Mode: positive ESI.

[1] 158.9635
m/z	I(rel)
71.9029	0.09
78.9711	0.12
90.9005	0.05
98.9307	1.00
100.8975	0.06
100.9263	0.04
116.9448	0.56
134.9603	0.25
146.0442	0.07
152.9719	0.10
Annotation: Likely inorganic or metal-containing ion. (p = 0.80). tR 4 s.

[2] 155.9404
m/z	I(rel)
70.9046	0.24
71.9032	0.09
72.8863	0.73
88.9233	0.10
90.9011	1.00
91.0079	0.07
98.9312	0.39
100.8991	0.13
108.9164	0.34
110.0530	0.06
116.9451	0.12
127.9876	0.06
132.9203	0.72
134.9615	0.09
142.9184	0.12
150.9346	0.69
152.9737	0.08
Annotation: Likely inorganic or metal-containing ion. (p = 0.80). tR 7 s.

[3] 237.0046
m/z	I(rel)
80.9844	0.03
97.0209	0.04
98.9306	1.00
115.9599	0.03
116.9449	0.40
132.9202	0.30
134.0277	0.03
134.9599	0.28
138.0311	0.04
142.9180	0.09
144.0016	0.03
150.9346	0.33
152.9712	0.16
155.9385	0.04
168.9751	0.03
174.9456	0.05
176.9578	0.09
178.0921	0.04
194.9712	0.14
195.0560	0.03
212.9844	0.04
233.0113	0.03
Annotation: Likely inorganic or metal-containing ion. (p = 0.80). tR 11 s.

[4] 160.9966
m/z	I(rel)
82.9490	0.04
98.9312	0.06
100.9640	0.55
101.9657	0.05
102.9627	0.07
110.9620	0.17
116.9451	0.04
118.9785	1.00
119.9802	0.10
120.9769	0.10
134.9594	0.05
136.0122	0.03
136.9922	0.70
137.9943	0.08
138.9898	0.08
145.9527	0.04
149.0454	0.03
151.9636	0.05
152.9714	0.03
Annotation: Likely inorganic or metal-containing ion. (p = 0.80). tR 12 s.

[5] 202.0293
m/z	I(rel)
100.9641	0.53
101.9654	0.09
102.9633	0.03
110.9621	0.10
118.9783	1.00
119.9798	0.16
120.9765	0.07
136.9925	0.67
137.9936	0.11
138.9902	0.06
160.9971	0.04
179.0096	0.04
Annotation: Likely inorganic or metal-containing ion. (p = 0.80). tR 13 s.

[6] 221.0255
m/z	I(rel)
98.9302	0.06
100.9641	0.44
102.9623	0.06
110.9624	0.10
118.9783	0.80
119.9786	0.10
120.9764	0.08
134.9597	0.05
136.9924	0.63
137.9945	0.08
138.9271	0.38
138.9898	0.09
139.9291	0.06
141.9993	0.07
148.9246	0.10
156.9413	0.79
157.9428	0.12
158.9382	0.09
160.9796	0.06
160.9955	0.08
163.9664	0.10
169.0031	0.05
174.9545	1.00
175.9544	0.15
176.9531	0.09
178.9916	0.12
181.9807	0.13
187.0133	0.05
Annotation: Likely inorganic or metal-containing ion. (p = 0.80). tR 13 s.

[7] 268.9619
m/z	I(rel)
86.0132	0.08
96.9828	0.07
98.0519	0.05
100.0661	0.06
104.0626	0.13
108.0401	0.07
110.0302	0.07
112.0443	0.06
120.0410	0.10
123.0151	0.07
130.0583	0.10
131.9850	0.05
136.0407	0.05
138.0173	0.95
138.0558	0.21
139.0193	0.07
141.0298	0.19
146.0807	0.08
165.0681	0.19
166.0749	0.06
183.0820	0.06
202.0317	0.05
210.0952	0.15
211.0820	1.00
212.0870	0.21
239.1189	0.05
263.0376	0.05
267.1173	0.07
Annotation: Not annotated. tR 18 s.

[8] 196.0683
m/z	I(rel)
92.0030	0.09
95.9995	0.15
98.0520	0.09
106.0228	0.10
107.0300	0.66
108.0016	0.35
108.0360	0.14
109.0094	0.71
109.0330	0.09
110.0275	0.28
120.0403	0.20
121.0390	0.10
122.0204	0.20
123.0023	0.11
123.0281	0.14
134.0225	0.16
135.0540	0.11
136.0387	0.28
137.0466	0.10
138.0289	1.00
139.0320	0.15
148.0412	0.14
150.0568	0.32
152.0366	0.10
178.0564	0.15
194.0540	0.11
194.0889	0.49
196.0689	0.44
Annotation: Neutral losses: H2O to 178.0564. Low-mass fragments fit 138.0289 C5H4N3O2+. tR 26 s.

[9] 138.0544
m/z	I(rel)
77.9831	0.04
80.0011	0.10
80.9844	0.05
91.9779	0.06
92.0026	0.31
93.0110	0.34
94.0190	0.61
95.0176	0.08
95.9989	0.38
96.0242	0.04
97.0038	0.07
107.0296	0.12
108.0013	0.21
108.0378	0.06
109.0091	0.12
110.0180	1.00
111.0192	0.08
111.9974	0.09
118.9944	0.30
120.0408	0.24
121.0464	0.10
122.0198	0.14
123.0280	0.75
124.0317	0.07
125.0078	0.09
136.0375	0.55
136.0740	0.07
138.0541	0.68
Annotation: Ion formula probably C7H8NO2+. This spectrum alone may not be enough to confirm it. Some main peaks are unassigned, so the spectrum may be mixed. tR 26 s.

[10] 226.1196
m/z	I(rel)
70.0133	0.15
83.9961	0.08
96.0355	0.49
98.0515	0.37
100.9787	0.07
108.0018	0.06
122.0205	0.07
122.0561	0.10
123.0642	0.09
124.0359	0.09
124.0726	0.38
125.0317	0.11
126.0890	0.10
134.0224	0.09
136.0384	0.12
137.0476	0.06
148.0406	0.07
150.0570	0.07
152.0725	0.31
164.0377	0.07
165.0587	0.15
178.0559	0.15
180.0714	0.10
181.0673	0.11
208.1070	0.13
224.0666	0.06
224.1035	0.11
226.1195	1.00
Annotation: Ion formula probably C10H16N3O3+. Some main peaks are unassigned, so the spectrum may be mixed. tR 35 s.

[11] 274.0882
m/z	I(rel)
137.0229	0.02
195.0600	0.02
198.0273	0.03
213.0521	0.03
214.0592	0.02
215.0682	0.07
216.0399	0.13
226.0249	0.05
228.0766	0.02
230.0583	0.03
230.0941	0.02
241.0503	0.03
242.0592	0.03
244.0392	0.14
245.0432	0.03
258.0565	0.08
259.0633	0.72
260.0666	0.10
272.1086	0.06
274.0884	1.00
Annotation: Ranked ion formulas (unconfirmed): C18H12NO2+ 0.57. If right, neutral C18H11NO2, [M+H]+. tR 41 s.

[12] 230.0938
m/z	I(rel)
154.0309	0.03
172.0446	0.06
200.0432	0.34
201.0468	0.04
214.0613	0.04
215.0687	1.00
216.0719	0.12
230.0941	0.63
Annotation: Ion formula probably C12H12N3O2+. (p = 0.66). tR 48 s.

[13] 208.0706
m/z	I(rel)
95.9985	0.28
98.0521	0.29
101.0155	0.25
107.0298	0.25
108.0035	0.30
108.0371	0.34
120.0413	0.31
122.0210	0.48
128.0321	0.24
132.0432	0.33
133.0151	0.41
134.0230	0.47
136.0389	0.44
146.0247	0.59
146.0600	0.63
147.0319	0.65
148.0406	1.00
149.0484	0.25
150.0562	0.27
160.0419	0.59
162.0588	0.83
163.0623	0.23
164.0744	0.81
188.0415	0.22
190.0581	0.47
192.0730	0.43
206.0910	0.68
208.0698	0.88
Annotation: Neutral losses: H2O to 190.0581. tR 55 s.

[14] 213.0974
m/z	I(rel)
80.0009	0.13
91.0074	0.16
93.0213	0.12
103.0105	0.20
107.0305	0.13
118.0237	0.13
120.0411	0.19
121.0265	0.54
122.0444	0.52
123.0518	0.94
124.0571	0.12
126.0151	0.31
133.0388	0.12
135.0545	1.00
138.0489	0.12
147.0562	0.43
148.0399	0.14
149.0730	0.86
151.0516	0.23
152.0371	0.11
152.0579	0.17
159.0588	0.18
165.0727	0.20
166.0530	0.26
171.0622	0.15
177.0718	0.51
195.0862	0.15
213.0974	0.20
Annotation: Neutral losses: H2O to 195.0862. tR 58 s.

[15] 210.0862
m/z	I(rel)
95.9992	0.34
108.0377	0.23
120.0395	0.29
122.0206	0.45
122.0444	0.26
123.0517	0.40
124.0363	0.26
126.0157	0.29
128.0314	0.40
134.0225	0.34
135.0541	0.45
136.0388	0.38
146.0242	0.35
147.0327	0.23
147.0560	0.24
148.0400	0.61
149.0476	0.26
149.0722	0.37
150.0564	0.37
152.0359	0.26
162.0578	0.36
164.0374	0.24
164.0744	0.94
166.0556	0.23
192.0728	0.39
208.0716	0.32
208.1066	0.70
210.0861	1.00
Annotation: Neutral losses: C2H5NO2 to 135.0541. tR 58 s.

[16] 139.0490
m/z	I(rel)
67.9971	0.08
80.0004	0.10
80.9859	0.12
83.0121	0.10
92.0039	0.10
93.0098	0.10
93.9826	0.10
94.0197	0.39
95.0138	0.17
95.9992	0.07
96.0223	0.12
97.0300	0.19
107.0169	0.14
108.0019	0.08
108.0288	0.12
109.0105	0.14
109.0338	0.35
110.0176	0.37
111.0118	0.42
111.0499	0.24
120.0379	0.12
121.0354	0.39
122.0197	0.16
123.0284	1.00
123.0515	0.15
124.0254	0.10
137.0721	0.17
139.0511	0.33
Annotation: Low-mass fragments fit 83.0121 C4H3O2+. tR 60 s.

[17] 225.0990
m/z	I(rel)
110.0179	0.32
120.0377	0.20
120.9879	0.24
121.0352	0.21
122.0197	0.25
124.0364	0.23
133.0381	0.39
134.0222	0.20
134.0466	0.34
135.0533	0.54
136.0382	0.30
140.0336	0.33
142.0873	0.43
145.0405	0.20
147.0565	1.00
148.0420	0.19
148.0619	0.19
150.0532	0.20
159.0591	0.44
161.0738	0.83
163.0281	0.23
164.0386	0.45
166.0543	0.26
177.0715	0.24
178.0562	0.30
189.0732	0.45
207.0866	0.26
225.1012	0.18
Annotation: Neutral losses: H2O to 207.0866. Low-mass fragments fit 142.0873 C7H12NO2+, 140.0336 C6H6NO3+. tR 66 s.

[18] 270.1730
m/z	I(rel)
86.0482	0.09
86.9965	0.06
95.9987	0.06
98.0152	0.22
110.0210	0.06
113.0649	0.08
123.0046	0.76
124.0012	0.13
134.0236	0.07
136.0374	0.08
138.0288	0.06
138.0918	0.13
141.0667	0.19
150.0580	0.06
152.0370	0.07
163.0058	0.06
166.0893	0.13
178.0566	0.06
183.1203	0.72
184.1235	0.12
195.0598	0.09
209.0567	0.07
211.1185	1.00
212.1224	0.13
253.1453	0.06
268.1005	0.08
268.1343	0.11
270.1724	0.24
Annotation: Unassigned. tR 71 s.

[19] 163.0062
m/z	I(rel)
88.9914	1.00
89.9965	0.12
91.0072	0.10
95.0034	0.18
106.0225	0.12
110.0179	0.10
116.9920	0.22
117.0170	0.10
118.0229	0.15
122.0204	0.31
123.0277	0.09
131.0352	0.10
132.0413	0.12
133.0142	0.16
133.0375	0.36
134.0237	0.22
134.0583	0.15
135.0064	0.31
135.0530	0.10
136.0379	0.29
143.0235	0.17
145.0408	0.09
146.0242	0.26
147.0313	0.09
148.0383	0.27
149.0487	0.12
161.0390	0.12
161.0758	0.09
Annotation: Likely metal adduct ion. (p = 0.52). tR 73 s.

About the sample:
Mass spectrometer: impact HD
Time: day 7
Material: ground coffee culture extract
Run type: medium control
Extract: 50% methanol in water
Project: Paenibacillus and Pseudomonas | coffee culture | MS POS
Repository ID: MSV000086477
